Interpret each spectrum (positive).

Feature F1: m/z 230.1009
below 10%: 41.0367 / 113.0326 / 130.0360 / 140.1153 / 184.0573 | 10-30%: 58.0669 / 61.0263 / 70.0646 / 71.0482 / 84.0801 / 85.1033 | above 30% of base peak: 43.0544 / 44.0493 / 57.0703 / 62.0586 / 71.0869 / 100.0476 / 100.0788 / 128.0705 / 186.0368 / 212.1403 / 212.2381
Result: Low-mass fragments fit 84.0801 C5H10N+, 71.0869 C5H11+, 70.0646 C4H8N+, 62.0586 C2H8NO+, 61.0263 C2H5O2+, 57.0703 C4H9+, 44.0493 C2H6N+, 43.0544 C3H7+, 41.0367 C3H5+. Retention time: 2.0 min.

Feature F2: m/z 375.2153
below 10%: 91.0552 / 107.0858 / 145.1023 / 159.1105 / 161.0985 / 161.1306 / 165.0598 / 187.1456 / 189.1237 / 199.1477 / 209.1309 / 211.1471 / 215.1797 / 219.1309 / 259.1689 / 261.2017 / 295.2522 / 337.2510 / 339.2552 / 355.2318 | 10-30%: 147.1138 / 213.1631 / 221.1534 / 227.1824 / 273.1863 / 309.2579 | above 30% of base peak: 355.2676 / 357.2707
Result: Mass differences fit C6H10O5 to 213.1631. Low-mass fragments fit 107.0858 C8H11+. Retention time: 2.0 min.

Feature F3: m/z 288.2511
below 10%: 73.0259 / 86.0945 [C5H12N+] / 102.0553 [C4H8NO2+] / 242.2604 | 10-30%: 43.0554 [C3H7+] / 55.0538 [C4H7+] / 57.0676 / 67.0180 [C4H3O+] / 71.0829 / 74.0587 [C3H8NO+] / 106.0868 [C4H12NO2+] / 116.0674 / 120.0642 [C4H10NO3+] / 124.0547 / 140.1122 / 206.0754 / 270.2393 [C16H32NO2+] | above 30% of base peak: 88.0754 [C4H10NO+] / 110.0315 / 242.2459 [C15H32NO+] / 288.2519 [C16H34NO3+ precursor]
Result: C16H34NO3+; most likely C16H33NO3 as [M+H]+. No structure assigned. Retention time: 1.9 min.
Ranked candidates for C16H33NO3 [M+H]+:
  2-(dodecylamino)-4-hydroxybutanoic acid, CCCCCCCCCCCCNC(CCO)C(=O)O 10%
  Lauryl diethanolamide, CCCCCCCCCCCC(=O)N(CCO)CCO 3%
  other 87%

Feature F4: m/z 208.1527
below 10%: 45.0352 / 55.0537 / 59.0514 / 85.0281 [C4H5O2+] / 180.0500 | 10-30%: 41.0376 [C3H5+] / 68.0148 / 70.0645 [C4H8N+] / 74.0583 [C3H8NO+] / 100.0764 [C5H10NO+] / 148.0738 / 150.1178 | above 30% of base peak: 146.1157 [C7H16NO2+]
Result: Ion formula probably C9H22NO4+. The call may need more than this one scan. Retention time: 2.0 min.
Ranked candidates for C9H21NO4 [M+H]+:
  2-hydroxy-N,N-bis(2-hydroxypropyl)propan-1-amine oxide, CC(O)C[N+]([O-])(CC(C)O)CC(C)O (in silico) 11%
  3-[bis(2-hydroxypropyl)amino]propane-1,2-diol, CC(O)CN(CC(C)O)CC(O)CO (in silico) 3%
  other 86%

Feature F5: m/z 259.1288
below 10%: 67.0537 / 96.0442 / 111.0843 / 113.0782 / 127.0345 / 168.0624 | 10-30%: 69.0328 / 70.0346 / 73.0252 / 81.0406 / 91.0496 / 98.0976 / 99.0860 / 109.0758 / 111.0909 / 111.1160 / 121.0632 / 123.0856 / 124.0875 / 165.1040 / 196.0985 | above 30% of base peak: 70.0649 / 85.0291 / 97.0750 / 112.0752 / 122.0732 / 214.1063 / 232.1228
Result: Mass differences fit CH3NO to 214.1063. Low-mass fragments fit 111.1160 C8H15+, 98.0976 C6H12N+, 85.0291 C4H5O2+, 70.0649 C4H8N+. Retention time: 2.0 min.

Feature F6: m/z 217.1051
below 10%: 87.0441 [C4H7O2+] / 173.0816 [C8H13O4+] | 10-30%: 45.0323 [C2H5O+] / 84.0429 / 101.0578 [C5H9O2+] / 112.0750 | above 30% of base peak: 55.0544 [C4H7+] / 83.0476 [C5H7O+] / 111.0424 [C6H7O2+] / 113.0605 [C6H9O2+] / 127.0770 / 155.0760
Result: Ion formula probably C10H17O5+. Retention time: 2.0 min.
Ranked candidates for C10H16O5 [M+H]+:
  Lactone G (AA-DEG), O=C1CCCCC(=O)OCCOCCO1 13%
  other 87%

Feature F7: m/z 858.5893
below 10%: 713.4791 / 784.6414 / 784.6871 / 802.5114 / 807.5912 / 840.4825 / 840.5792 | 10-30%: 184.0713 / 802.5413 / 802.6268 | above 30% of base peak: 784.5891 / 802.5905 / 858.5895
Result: Tentatively the lipid PC 42:9 (C50H82NO8P, [M+H]+). What was isolated is the M+2 isotope of that ion. Retention time: 1.9 min.

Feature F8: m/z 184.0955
below 10%: 86.0593 [C4H8NO+] / 108.0829 / 120.0804 [C8H10N+] | 10-30%: 43.0181 [C2H3O+] / 68.0392 / 83.0641 / 91.0534 [C7H7+] / 94.0630 [C6H8N+] / 96.0436 [C5H6NO+] / 96.0565 / 98.9806 / 123.0636 / 123.0737 / 124.9972 / 129.0708 / 133.0465 / 138.0535 [C7H8NO2+] / 148.0364 / 152.0702 [C8H10NO2+] / 154.0709 / 167.0608 | above 30% of base peak: 68.0482 [C4H6N+] / 96.0773 / 137.0811 / 140.0556 / 148.0754 [C9H10NO+] / 166.0836 [C9H12NO2+] / 184.0947 [C9H14NO3+ precursor]
Result: C9H14NO3+; most likely C9H13NO3 as [M+H]+. No structure assigned. Retention time: 1.9 min.
Ranked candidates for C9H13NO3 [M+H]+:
  Corbadrine, CC(N)C(O)c1ccc(O)c(O)c1 13%
  other 87%

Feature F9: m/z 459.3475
10-30%: 141.0675 [C11H9+] / 145.1037 / 147.1194 / 153.0963 / 173.1321 [C13H17+] / 187.1473 [C14H19+] / 189.1617 [C14H21+] / 199.1448 [C15H19+] / 219.1387 [C14H19O2+] / 231.2198 / 295.2406 [C22H31+] / 353.2518 / 377.3058 [C24H41O3+] / 377.3250 / 395.3266 [C28H43O+] / 395.3456 / 413.3207 / 423.3722 / 441.3046 / 441.3502 | above 30% of base peak: 177.1637 [C13H21+] / 201.1630 [C15H21+] / 203.1788 [C15H23+] / 233.1532 [C15H21O2+] / 247.1692 [C16H23O2+] / 423.3216 [C29H43O2+] / 423.3423 / 441.3325 [C29H45O3+]
Result: Ion formula probably C29H47O4+. Retention time: 1.9 min.

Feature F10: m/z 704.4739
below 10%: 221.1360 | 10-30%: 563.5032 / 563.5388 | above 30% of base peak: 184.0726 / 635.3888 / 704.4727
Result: Tentatively the lipid PS O-31:3 (C37H68NO9P, [M+H]+). What was isolated is the M+2 isotope of that ion. Retention time: 2.0 min.

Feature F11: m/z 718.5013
below 10%: 479.3561 / 556.5252 [C34H70NO4+] / 576.5213 / 712.4916 | above 30% of base peak: 184.0723 [C5H15NO4P+] / 577.5144 [C37H69O4+] / 718.5065
Result: Tentatively the lipid PS 32:0 (C38H74NO10P, [M+H-H2O]+). Retention time: 1.9 min.

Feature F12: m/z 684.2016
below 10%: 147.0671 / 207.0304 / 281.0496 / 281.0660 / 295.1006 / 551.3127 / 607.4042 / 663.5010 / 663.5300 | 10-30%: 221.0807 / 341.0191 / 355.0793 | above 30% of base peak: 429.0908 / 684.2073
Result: Reads as siloxane background ion. Retention time: 1.9 min.

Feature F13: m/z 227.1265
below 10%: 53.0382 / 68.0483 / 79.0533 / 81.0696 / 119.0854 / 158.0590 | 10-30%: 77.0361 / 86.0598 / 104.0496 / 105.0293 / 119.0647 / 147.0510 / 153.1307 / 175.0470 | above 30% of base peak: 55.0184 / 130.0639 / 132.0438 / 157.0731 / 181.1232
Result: Mass differences fit CH2O2 to 181.1232. Low-mass fragments fit 55.0184 C3H3O+. Retention time: 1.9 min.

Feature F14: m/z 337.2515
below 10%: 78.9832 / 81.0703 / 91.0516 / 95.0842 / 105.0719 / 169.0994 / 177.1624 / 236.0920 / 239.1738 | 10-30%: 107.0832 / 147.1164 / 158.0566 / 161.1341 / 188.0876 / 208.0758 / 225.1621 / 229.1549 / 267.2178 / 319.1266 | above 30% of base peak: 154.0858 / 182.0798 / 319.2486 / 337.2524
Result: Ion formula C24H33O+; adduct and structure open. Another ion of the same compound would help confirm this. Much of the strong signal is not assigned to this ion. Retention time: 2.0 min.

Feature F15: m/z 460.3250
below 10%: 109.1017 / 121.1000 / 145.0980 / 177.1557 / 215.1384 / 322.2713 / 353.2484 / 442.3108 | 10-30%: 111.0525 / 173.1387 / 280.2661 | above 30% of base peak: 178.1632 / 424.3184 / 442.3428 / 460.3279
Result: Mass differences fit C6H12O6 to 280.2661. Low-mass fragments fit 109.1017 C8H13+. Retention time: 2.0 min.

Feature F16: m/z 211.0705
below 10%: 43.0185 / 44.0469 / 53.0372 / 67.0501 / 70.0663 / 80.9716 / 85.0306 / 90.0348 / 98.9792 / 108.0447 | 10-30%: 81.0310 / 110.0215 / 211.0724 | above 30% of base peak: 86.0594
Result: Candidate ion formulas, none certain: C9H11N2O4+ (64% of fragment height). The first would be C9H10N2O4 as [M+H]+. Under C9H11N2O4+: fragments: 110.0215 C5H4NO2+, 90.0348 C6H4N+, 86.0594 C4H8NO+, 43.0185 C2H3O+. Retention time: 1.9 min.

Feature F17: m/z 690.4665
below 10%: 86.0934 / 549.5206 / 631.2861 / 672.2596 | 10-30%: 549.4844 [C35H65O4+] / 668.3806 | above 30% of base peak: 184.0742 / 690.4711 [C36H69NO9P+ precursor]
Result: Likely the lipid PS O-30:2 (C36H68NO9P, [M+H]+). Retention time: 2.0 min.

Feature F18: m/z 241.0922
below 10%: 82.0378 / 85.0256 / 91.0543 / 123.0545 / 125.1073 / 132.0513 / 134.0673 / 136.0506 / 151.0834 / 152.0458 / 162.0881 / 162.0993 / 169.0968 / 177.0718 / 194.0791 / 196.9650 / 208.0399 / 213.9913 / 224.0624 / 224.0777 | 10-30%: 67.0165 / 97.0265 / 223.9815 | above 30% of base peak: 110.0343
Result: Candidate ion formulas, none certain: C9H13N4O4+ (72% of fragment height). The first would be C9H12N4O4 as [M+H]+. Under C9H13N4O4+: fragments: 136.0506 C6H6N3O+, 125.1073 C7H13N2+, 110.0343 C4H4N3O+, 67.0165 C4H3O+. Retention time: 1.9 min.

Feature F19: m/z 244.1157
below 10%: 42.0313 / 55.0532 [C4H7+] / 67.0524 / 72.0410 / 74.0637 / 86.0985 / 86.9883 / 97.0276 / 97.0608 / 102.0565 / 110.0591 / 126.0876 / 135.0792 / 150.0540 / 154.0854 / 158.1217 / 172.0921 / 198.1115 [C10H16NO3+] | 10-30%: 85.0621 / 96.0813 [C6H10N+] / 114.0925 [C6H12NO+] / 156.0668 / 160.0781 / 164.0774 / 244.1127 | above 30% of base peak: 84.0786 [C5H10N+] / 130.0643 [C9H8N+] / 142.0859 [C7H12NO2+]
Result: Ion formula probably C11H18NO5+. Retention time: 1.9 min.
Ranked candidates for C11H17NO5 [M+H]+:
  methyl 1-(2-ethoxy-2-oxoacetyl)piperidine-4-carboxylate, CCOC(=O)C(=O)N1CCC(C(=O)OC)CC1 17%
  CCOC(=O)C1CCCCN1C(=O)C(=O)OC 10%
  other 73%

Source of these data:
Preparation in this study: UPLC-QTOF-MS of vinegar, positive mode.
Study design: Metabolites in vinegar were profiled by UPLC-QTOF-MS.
Method: positive mode UPLC-QTOF
Run type: pooled QC
Study: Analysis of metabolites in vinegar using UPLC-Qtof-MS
Keywords: vinegar
MassIVE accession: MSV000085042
